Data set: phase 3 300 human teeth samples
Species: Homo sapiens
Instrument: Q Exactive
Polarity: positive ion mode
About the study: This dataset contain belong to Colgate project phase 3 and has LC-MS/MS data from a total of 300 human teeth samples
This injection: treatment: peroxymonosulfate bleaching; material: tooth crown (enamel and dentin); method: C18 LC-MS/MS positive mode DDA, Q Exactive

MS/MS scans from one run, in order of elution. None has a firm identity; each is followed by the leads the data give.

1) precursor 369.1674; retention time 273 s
abundant (>25%):
369.1672 [C20H26NaO5+ precursor],205.0817,204.0760 [C10H13NaO3+•],188.0811 [C10H13NaO2+•]
less abundant (5-25%):
189.0844,189.0528 [C9H10NaO3+],163.0367 [C7H8NaO3+],161.0209 [C7H6NaO3+],123.0808
low abundance (<5%):
121.1015 [C9H13+],115.0758 [C6H11O2+],109.1018 [C8H13+],109.0651 [C7H9O+],97.0649 [C6H9O+]
Identity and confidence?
C20H26NaO5+; most likely C20H26O5 as [M+Na]+. No structure assigned. (p = 0.85)

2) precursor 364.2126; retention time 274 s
abundant (>25%):
287.1281 [C17H19O4+],183.1018 [C10H15O3+],141.0550 [C7H9O3+]
less abundant (5-25%):
288.1317,259.1333 [C16H19O3+],184.1051,165.0912 [C10H13O2+],142.0584,137.0963 [C9H13O+],123.0805,97.0652 [C6H9O+]
low abundance (<5%):
111.0807 [C7H11O+],101.0599 [C5H9O2+]
What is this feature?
C20H30NO5+; most likely C20H26O5 as [M+NH4]+. No structure assigned. (p = 0.76)

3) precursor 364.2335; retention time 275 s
abundant (>25%):
287.1282,245.1178,217.1216,141.0550 [C7H9O3+],97.0647 [C6H9O+]
less abundant (5-25%):
329.1758,259.1332,183.1018 [C10H15O3+],165.0911 [C10H13O2+],139.0754 [C8H11O2+],137.0963 [C9H13O+],111.0807 [C7H11O+],101.0601 [C5H9O2+],99.0443 [C5H7O2+]
Identity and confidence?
Best ion formula, uncertain: C17H34NO7+. (p = 0.71)

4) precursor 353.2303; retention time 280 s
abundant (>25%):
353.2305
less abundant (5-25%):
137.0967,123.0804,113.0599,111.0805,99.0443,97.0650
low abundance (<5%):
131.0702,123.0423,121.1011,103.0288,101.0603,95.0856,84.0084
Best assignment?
Formula candidates: C18H34NaO5+ (83% of fragment height). Fragments with one fitting formula: 137.0967 C9H13O+, 131.0702 C6H11O3+, 121.1011 C9H13+, 113.0599 C6H9O2+, 111.0805 C7H11O+, 101.0603 C5H9O2+, 99.0443 C5H7O2+, 97.0650 C6H9O+, 95.0856 C7H11+, 84.0084 C3H2NO2+.

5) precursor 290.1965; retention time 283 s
abundant (>25%):
169.0861,127.0758 [C7H11O2+],101.0598 [C5H9O2+],97.0649 [C6H9O+]
less abundant (5-25%):
227.1287 [C12H19O4+],167.1068,139.1122 [C9H15O+],123.0806,113.0599 [C6H9O2+],111.0443 [C6H7O2+],109.0650 [C7H9O+],99.0442 [C5H7O2+],95.0855 [C7H11+],95.0490 [C6H7O+]
Which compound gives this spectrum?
C14H28NO5+; most likely C14H24O5 as [M+NH4]+. No structure assigned. (p = 0.90)

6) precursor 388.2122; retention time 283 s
abundant (>25%):
302.1472,301.1437 [C18H21O4+],151.0392 [C8H7O3+]
less abundant (5-25%):
177.0917 [C11H13O2+],123.0808
low abundance (<5%):
152.0426,97.0649 [C6H9O+]
Annotation?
Best ion formula, uncertain: C22H30NO5+. (p = 0.80)

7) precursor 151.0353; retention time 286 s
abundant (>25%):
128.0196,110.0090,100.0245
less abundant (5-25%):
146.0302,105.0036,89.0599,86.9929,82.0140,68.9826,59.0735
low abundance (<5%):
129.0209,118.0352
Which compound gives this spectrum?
Likely magnesium adduct ion: MgC5H7N2O2+. (p = 0.79)

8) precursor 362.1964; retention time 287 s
abundant (>25%):
257.1175 [C16H17O3+],215.0707 [C13H11O3+]
less abundant (5-25%):
319.1179,285.1492 [C18H21O3+],258.1205,239.1069,216.0739,149.0964 [C10H13O+],107.9670,101.0599 [C5H9O2+],99.0442 [C5H7O2+],97.0650 [C6H9O+],71.0495 [C4H7O+]
What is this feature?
C20H28NO5+; most likely C20H24O5 as [M+NH4]+. No structure assigned. (p = 0.82).
Structure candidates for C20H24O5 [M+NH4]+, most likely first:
CC(C)=CCC(OC(=O)C(C)C)c1coc(-c2cc(O)ccc2O)c1 (10%)
none of these (90%)

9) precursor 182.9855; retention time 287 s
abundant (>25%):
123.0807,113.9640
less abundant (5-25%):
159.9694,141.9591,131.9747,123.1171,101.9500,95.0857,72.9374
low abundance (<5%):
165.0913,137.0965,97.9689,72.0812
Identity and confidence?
Likely inorganic or metal-containing ion. (p = 0.80)

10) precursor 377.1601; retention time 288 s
abundant (>25%):
293.1024 [C15H17O6+]
less abundant (5-25%):
335.1135 [C17H19O7+],317.1393 [C18H21O5+],294.1056,275.0918 [C15H15O5+],125.0596 [C7H9O2+],123.0808,113.0600 [C6H9O2+],109.0651 [C7H9O+],101.0599 [C5H9O2+],99.0441 [C5H7O2+],97.0649 [C6H9O+],83.0489 [C5H7O+],69.0702 [C5H9+]
What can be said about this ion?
[M+H]+ of C20H24O7; a weak lead is Budlein A isolvalerate, C=C1C(=O)OC2C=C(CO)C3=CC(=O)C(C)(CC(OC(=O)CC(C)C)C12)O3 or something close to it. (p = 0.57).
Structure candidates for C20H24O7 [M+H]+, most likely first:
Budlein A isolvalerate, C=C1C(=O)OC2C=C(CO)C3=CC(=O)C(C)(CC(OC(=O)CC(C)C)C12)O3 (17%)
none of these (83%)

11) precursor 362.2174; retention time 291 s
abundant (>25%):
123.0808,113.0599 [C6H9O2+],111.0806 [C7H11O+],107.9670,101.0599 [C5H9O2+],99.0442 [C5H7O2+],97.0649 [C6H9O+],85.0649 [C5H9O+],71.0495 [C4H7O+]
less abundant (5-25%):
115.0758 [C6H11O2+],69.0703 [C5H9+],67.0546 [C5H7+],57.0340 [C3H5O+],55.0547 [C4H7+]
Best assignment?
Best ion formula, uncertain: C17H32NO7+. (p = 0.67)

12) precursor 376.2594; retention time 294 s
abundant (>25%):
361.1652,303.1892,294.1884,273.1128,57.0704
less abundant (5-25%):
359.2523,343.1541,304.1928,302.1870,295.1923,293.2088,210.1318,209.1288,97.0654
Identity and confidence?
The ion is C21H34N3O3+. This scan alone may not settle the call. Some main peaks are unassigned, so the spectrum may be mixed.

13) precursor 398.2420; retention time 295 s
abundant (>25%):
398.2420 [C21H33N3NaO3+ precursor]
less abundant (5-25%):
123.0808,107.9670
low abundance (<5%):
380.2744,370.2415,137.0959 [C9H13O+],123.0420 [C5H8NaO2+],120.8925,97.0652 [C6H9O+],95.0860 [C7H11+],91.0271 [C3H4N2Na+],73.0129,60.0310,57.0342 [C3H5O+]
Best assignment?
The ion is C21H33N3NaO3+. This ion alone may not settle the call. (p = 0.94)

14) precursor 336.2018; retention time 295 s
abundant (>25%):
125.0600 [C7H9O2+],123.0806,115.0755 [C6H11O2+],109.0651 [C7H9O+],101.0598 [C5H9O2+],99.0443 [C5H7O2+],97.0650 [C6H9O+]
less abundant (5-25%):
169.0856 [C9H13O3+],113.0598 [C6H9O2+],111.0443 [C6H7O2+],95.0856 [C7H11+],85.0285 [C4H5O2+],59.0496 [C3H7O+],55.0547 [C4H7+]
Identity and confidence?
C15H30NO7+; most likely C15H26O7 as [M+NH4]+. No structure assigned. (p = 0.87)

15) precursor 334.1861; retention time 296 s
abundant (>25%):
149.0599 [C9H9O2+],123.0808,115.0754 [C6H11O2+],113.0600 [C6H9O2+],111.0805 [C7H11O+],109.0649 [C7H9O+],101.0599 [C5H9O2+],97.0649 [C6H9O+],95.0856 [C7H11+]
less abundant (5-25%):
169.0862 [C9H13O3+],164.9204,131.0708 [C6H11O3+],99.0441 [C5H7O2+],69.0702 [C5H9+]
Best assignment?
C15H28NO7+; most likely C15H24O7 as [M+NH4]+. No structure assigned. (p = 0.88).
Structure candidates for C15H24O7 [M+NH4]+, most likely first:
CC1(C)OCC(C2OC(C)(C)OC2C2OC(C)(C)OC2=O)O1 (11%)
none of these (89%)

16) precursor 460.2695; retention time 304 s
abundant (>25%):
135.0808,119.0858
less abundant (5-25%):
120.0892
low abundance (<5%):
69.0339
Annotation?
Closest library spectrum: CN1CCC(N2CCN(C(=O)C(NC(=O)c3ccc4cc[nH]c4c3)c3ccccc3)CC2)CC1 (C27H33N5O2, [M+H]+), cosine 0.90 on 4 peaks; too weak to name it. Fragments with one fitting formula: 135.0808 C9H11O+, 119.0858 C9H11+.

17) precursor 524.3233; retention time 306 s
abundant (>25%):
165.0914 [C10H13O2+],133.0862,121.0651 [C8H9O+],105.0701 [C8H9+],89.0598
less abundant (5-25%):
269.1539 [C18H21O2+],209.1180 [C12H17O3+],177.1125,149.0964 [C10H13O+],147.0807 [C10H11O+],131.0858 [C10H11+],122.0686,119.0493 [C8H7O+],87.0441 [C4H7O2+]
Which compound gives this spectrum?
Best ion formula, uncertain: C28H46NO8+. (p = 0.57)

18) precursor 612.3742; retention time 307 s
abundant (>25%):
133.0863 [C6H13O3+],121.0651 [C8H9O+],105.0701 [C8H9+],89.0598 [C4H9O2+]
less abundant (5-25%):
269.1546 [C18H21O2+],165.0911 [C10H13O2+],149.0964 [C10H13O+],147.0808 [C10H11O+],131.0859 [C10H11+],119.0492 [C8H7O+],87.0442 [C4H7O2+]
low abundance (<5%):
223.1119 [C16H15O+]
Identity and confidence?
C32H54NO10+; most likely C32H50O10 as [M+NH4]+. No structure assigned. (p = 0.90).
Structure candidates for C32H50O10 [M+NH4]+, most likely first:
CC(c1ccccc1)c1ccc(OCCOCCOCCOCCOCCOCCOCCOCCOCCO)cc1 (in silico) (9%)
OCCOCCOCCOCCOCCOCCOCCOCCOCCOc1ccccc1CCc1ccccc1 (in silico) (3%)
none of these (88%)

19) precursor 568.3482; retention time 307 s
abundant (>25%):
133.0865 [C6H13O3+],121.0650 [C8H9O+],105.0701 [C8H9+],89.0599 [C4H9O2+]
less abundant (5-25%):
269.1527,225.1273 [C16H17O+],177.1125 [C8H17O4+],165.0911 [C10H13O2+],147.0804 [C10H11O+],131.0859 [C10H11+],122.0687,87.0440 [C4H7O2+]
low abundance (<5%):
223.1118 [C16H15O+],209.1166
Identity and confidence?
C30H50NO9+; most likely C30H46O9 as [M+NH4]+. No structure assigned. (p = 0.88).
Structure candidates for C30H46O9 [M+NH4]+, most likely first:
CC(c1ccccc1)c1ccc(OCCOCCOCCOCCOCCOCCOCCOCCO)cc1 (in silico) (10%)
none of these (90%)

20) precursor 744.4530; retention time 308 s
abundant (>25%):
133.0862 [C6H13O3+],121.0650 [C8H9O+],105.0701 [C8H9+],89.0598 [C4H9O2+]
less abundant (5-25%):
149.0965 [C10H13O+],147.0809 [C10H11O+],131.0857 [C10H11+],87.0443 [C4H7O2+],73.0652 [C4H9O+]
low abundance (<5%):
269.1542 [C18H21O2+],177.1121 [C8H17O4+],131.0704 [C6H11O3+],119.0494 [C8H7O+],90.0629
Identity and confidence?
C38H66NO13+; most likely C38H62O13 as [M+NH4]+. No structure assigned. (p = 0.87)

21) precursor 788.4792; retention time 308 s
abundant (>25%):
133.0862 [C6H13O3+],121.0651 [C8H9O+],105.0702 [C8H9+],89.0599 [C4H9O2+]
less abundant (5-25%):
165.0918 [C10H13O2+],149.0964 [C10H13O+],147.0809 [C10H11O+],131.0864 [C10H11+],131.0706 [C6H11O3+],87.0443 [C4H7O2+]
low abundance (<5%):
269.1552,223.1126 [C16H15O+],122.0683,106.0735
What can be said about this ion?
C40H70NO14+; most likely C40H66O14 as [M+NH4]+. No structure assigned. (p = 0.80)

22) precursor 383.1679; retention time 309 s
abundant (>25%):
137.0578 [C6H10NaO2+],135.0782 [C7H12NaO+],123.0419 [C5H8NaO2+],121.0628 [C6H10NaO+],59.0496 [C3H7O+]
less abundant (5-25%):
253.1057 [C11H18NaO5+],236.7861,179.0676 [C8H12NaO3+],169.0865 [C9H13O3+],165.0533 [C7H10NaO3+],164.0804,123.0806,97.0649 [C6H9O+],95.0854 [C7H11+]
Which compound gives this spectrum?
C17H28NaO8+; most likely C17H28O8 as [M+Na]+. No structure assigned. (p = 0.85)

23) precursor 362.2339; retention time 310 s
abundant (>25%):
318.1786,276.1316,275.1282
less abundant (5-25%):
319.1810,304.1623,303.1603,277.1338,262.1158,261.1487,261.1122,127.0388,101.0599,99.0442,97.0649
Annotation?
Losses from the precursor: C3H9N to 303.1603. Fragments with one fitting formula: 127.0388 C6H7O3+, 101.0599 C5H9O2+, 99.0442 C5H7O2+, 97.0649 C6H9O+.

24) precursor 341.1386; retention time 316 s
abundant (>25%):
341.1385 [C20H21O5+ precursor]
less abundant (5-25%):
313.1436 [C19H21O4+]
low abundance (<5%):
326.1185,209.0786,197.0788,183.0626,181.0839,139.8231,109.0651 [C7H9O+],99.0443 [C5H7O2+],97.0649 [C6H9O+],73.0335
Which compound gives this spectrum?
Best ion formula, uncertain: C20H21O5+. (p = 0.62).
Structure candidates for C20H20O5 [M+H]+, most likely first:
Garveatin E, CCC1=C(C)C(=O)c2cc3c(c(O)c2C1=O)C(=O)C(C)=C(O)C3(C)C (9%)
CC1=C(C)C2=CC(=O)c3c(O)c4c(c(O)c3C2(C)CC1=O)OCC4C (5%)
CC1=C(C=O)CCC2(C)C1=CC(=O)c1c(O)c3c(c(O)c12)OC(C)C3 (3%)
COC1=C(C)C(=O)C(C)(C)C(=O)C1=C1C=Cc2c(OC)cccc2O1 (3%)
CC1=C(C=O)CCC2(C)C1=CC(=O)c1c(O)c3c(c(O)c12)OCC3C (3%)
none of these (77%)

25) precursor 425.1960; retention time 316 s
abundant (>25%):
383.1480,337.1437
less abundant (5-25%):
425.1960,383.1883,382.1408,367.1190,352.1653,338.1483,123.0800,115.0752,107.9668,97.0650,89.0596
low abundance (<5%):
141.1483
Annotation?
Fragments with one fitting formula: 115.0752 C6H11O2+, 97.0650 C6H9O+, 89.0596 C4H9O2+.

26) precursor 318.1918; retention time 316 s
abundant (>25%):
275.1284,271.1701,123.0809,115.0756 [C6H11O2+],109.1017 [C8H13+],101.0601 [C5H9O2+],99.0441 [C5H7O2+],97.0649 [C6H9O+],95.0857 [C7H11+]
less abundant (5-25%):
225.1117 [C12H17O4+],215.1068 [C14H15O2+],169.0858 [C9H13O3+],137.0965 [C9H13O+],123.1169 [C9H15+]
What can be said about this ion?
C15H28NO6+; most likely C15H24O6 as [M+NH4]+. No structure assigned. (p = 0.87)

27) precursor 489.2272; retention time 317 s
abundant (>25%):
447.2173 [C28H31O5+]
less abundant (5-25%):
448.2180,235.1081
low abundance (<5%):
447.1247
What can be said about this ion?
Best ion formula, uncertain: C28H34NaO6+. This ion alone may not settle the call. (p = 0.63)

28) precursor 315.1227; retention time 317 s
abundant (>25%):
149.0600 [C9H9O2+ (piece *CCOC(=O)c1ccccc1)]
less abundant (5-25%):
150.0633,105.0337 [C7H5O+ benzoyl]
Best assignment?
[M+H]+ of C18H18O5, probably Diethylene glycol dibenzoate, O=C(OCCOCCOC(=O)c1ccccc1)c1ccccc1. (p = 0.84).
Structure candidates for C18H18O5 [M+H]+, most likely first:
Diethylene glycol dibenzoate, O=C(OCCOCCOC(=O)c1ccccc1)c1ccccc1 (84%)
none of these (16%)

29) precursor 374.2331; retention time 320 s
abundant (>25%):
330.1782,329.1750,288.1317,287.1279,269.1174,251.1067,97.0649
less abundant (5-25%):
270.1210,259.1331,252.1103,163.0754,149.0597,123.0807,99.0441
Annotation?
Formula candidates: C22H32NO4+ (60% of fragment height). Losses from the precursor: C2H7N to 329.1750. Fragments with one fitting formula: 99.0441 C5H7O2+, 97.0649 C6H9O+.
